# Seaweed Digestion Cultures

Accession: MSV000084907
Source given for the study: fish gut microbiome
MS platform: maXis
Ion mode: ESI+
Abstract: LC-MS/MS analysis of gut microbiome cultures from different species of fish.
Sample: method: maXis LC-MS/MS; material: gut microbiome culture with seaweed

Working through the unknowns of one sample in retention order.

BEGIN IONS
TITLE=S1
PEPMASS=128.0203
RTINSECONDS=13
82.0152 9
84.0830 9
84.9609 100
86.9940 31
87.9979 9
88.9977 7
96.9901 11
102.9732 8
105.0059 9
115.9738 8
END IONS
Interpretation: Likely inorganic or metal-containing ion. This scan alone may not settle the call. (p = 0.68)

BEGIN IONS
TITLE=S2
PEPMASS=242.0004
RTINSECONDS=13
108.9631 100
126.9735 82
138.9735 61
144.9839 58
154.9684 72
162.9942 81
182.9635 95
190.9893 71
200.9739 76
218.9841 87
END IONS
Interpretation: Likely inorganic or metal-containing ion. (p = 0.80)

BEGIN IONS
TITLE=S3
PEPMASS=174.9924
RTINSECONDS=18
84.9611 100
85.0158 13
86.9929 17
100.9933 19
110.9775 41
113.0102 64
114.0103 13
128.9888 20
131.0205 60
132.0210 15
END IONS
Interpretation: Likely inorganic or metal-containing ion. This scan alone may not settle the call. (p = 0.78)
